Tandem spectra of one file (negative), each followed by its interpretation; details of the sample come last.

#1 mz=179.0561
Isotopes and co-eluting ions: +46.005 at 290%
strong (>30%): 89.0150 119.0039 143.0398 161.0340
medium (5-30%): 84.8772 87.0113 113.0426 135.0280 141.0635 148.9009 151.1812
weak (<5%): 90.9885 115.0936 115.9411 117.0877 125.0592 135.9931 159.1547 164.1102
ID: Tentative composition C6H11O6-. A better scan would help confirm this. Some main peaks are unassigned, so the spectrum may be mixed. RT 22.4 min. Energy setting: 35.

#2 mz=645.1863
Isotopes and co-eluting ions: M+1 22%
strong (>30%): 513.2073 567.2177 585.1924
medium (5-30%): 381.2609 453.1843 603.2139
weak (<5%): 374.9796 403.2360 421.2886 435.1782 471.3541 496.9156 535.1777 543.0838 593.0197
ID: Formula candidates: C22H38N4O14PS- 0.22. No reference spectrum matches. RT 22.5 min. Energy setting: 35.

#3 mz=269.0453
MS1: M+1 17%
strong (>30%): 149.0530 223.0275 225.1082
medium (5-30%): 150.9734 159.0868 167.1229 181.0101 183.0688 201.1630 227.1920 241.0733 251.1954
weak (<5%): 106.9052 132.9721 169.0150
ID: Tentative composition C15H9O5-. A better scan would help confirm this. Some main peaks are unassigned, so the spectrum may be mixed. RT 22.6 min. Energy setting: 35.

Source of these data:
Listed for the study as a whole: Petroselinum crispum, blank sample
Acquired on: LTQ-FT (Thermo Fisher Scientific)
Sample metadata: cultivar: Paramount; treatment: greenhouse grown; tissue: shoot; organism: Petroselinum crispum
Title: LC-MS analysis of parsley
Accession: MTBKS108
